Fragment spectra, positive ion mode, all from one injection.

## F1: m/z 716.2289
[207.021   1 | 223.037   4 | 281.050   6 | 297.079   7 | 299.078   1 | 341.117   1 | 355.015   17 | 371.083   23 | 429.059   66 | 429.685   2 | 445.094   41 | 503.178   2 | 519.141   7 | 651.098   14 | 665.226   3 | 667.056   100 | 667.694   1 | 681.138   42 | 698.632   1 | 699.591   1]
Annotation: Likely siloxane background ion. This scan alone may not settle the call. Retention 908 s.

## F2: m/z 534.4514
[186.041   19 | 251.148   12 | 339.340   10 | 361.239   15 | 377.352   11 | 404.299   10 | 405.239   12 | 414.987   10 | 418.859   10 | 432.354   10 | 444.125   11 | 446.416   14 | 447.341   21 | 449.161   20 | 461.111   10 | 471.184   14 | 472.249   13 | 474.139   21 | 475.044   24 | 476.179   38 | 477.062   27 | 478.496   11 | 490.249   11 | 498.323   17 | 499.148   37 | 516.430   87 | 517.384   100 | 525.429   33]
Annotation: Ion formula probably C33H60NO4+. This scan alone may not settle the call. Some main peaks are unassigned, so the spectrum may be mixed. Retention 930 s.

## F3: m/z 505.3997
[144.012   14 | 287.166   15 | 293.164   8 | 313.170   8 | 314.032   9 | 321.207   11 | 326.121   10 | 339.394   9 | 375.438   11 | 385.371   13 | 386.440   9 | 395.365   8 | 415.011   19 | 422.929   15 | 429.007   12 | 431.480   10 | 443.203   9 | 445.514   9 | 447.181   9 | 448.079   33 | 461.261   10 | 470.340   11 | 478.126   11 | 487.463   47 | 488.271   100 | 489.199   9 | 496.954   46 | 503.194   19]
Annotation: Ion formula probably C30H53N2O4+. This scan alone may not settle the call. Some main peaks are unassigned, so the spectrum may be mixed. Retention 926 s.

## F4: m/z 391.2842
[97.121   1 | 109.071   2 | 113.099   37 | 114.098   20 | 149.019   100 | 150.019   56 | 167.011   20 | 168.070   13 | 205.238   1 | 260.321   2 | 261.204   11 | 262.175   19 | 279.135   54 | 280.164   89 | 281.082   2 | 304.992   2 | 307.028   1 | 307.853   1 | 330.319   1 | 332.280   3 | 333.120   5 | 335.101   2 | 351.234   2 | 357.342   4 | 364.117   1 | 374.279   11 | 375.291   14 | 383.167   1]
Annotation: C24H39O4+; most likely C24H38O4 as [M+H]+. No structure assigned. Some main peaks are unassigned, so the spectrum may be mixed. Retention 922 s.

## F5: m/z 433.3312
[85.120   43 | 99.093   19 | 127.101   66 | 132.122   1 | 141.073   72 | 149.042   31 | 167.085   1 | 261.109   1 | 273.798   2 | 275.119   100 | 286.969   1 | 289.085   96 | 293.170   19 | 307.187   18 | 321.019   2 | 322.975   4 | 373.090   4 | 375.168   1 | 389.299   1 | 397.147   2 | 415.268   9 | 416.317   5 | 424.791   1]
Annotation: Ion formula probably C27H45O4+. This scan alone may not settle the call. Some main peaks are unassigned, so the spectrum may be mixed. Retention 893 s.

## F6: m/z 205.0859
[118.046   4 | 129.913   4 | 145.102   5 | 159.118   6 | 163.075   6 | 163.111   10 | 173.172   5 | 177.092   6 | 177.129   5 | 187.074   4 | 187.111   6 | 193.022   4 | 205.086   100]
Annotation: Ion formula probably C12H13O3+. Retention 894 s.

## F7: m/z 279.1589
[119.886   1 | 121.941   1 | 149.023   100 (C8H5O3+) | 170.872   1 | 200.824   1 | 279.158   4 (precursor)]
Annotation: C16H23O4+; most likely C16H22O4 as [M+H]+. No structure assigned. Retention 939 s.
Chance of each structure for C16H22O4 [M+H]+: Dibutyl phthalate, CCCCOC(=O)c1ccccc1C(=O)OCCCC: 0.30; Diisobutyl phthalate, CC(C)COC(=O)c1ccccc1C(=O)OCC(C)C: 0.06; Octyl hydrogen phthalate, CCCCCCCCOC(=O)c1ccccc1C(=O)O: 0.05; something else: 0.59

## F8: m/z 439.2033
[327.078   60 (C18H16O4P+) | 383.141   100 (C22H24O4P+) | 439.203   55 (precursor)]
Annotation: C26H32O4P+; most likely C26H31O4P as [M+H]+. No structure assigned. Retention 905 s.
Chance of each structure for C26H31O4P [M+H]+: bis(4-tert-butylphenyl) phenyl phosphate, CC(C)(C)c1ccc(OP(=O)(Oc2ccccc2)Oc2ccc(C(C)(C)C)cc2)cc1: 0.30; bis(2-tert-butylphenyl) phenyl phosphate, CC(C)(C)c1ccccc1OP(=O)(Oc1ccccc1)Oc1ccccc1C(C)(C)C: 0.12; (2,4-ditert-butylphenyl) diphenyl phosphate, CC(C)(C)c1ccc(OP(=O)(Oc2ccccc2)Oc2ccccc2)c(C(C)(C)C)c1: 0.03; something else: 0.55

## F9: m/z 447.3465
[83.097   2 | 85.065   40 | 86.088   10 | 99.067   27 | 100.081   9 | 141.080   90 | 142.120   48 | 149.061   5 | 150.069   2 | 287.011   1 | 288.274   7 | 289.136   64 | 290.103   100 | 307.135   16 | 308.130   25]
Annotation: Ion formula probably C28H47O4+. Some main peaks are unassigned, so the spectrum may be mixed. Retention 926 s.

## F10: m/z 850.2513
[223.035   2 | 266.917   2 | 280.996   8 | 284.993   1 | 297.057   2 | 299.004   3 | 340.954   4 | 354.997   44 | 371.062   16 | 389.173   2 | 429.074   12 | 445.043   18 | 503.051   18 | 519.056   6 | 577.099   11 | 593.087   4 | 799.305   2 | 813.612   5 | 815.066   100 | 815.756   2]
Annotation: Likely siloxane background ion. This scan alone may not settle the call. Retention 940 s.

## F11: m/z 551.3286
[327.079   4 | 383.142   32 (C22H24O4P+) | 439.204   100 (C26H32O4P+) | 440.210   1 | 495.267   17 (C30H40O4P+)]
Annotation: [M+H]+ of C34H47O4P; best candidate, uncertain: bis(2,4-ditert-butylphenyl) phenyl phosphate, CC(C)(C)c1ccc(OP(=O)(Oc2ccccc2)Oc2ccc(C(C)(C)C)cc2C(C)(C)C)c(C(C)(C)C)c1. Likely class: Organic phosphoric acids and derivatives. Retention 898 s.
Chance of each structure for C34H47O4P [M+H]+: bis(2,4-ditert-butylphenyl) phenyl phosphate, CC(C)(C)c1ccc(OP(=O)(Oc2ccccc2)Oc2ccc(C(C)(C)C)cc2C(C)(C)C)c(C(C)(C)C)c1: 0.55; something else: 0.45

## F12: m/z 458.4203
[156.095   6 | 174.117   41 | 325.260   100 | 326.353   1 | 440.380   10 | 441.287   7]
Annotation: Ion formula probably C27H56NO4+. This scan alone may not settle the call. Some main peaks are unassigned, so the spectrum may be mixed. Retention 895 s.

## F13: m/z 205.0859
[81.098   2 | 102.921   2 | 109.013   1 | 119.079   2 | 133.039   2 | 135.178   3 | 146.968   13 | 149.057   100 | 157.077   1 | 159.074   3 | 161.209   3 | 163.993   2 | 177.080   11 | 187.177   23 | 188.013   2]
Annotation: Ion formula probably C12H13O3+. This scan alone may not settle the call. Some main peaks are unassigned, so the spectrum may be mixed. Retention 916 s.

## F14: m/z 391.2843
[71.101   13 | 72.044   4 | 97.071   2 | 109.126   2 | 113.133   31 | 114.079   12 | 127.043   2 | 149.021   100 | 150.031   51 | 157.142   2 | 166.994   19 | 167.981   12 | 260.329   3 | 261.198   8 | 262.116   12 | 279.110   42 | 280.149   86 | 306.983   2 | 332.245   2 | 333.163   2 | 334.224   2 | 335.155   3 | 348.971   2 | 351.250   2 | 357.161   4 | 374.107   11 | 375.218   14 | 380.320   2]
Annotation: Ion formula probably C24H39O4+. Some main peaks are unassigned, so the spectrum may be mixed. Retention 889 s.

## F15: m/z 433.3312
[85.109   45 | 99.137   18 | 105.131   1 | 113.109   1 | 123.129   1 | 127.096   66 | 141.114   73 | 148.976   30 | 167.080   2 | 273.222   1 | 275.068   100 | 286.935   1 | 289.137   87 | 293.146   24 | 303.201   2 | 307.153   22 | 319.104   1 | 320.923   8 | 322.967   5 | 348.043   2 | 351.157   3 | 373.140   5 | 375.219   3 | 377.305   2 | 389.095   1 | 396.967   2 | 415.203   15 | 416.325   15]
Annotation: Ion formula probably C27H45O4+. This scan alone may not settle the call. Some main peaks are unassigned, so the spectrum may be mixed. Retention 929 s.

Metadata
Acquired on: LTQ Velos ETD
Method: lipidomics LC-MS/MS positive mode
Run type: pooled QC
Data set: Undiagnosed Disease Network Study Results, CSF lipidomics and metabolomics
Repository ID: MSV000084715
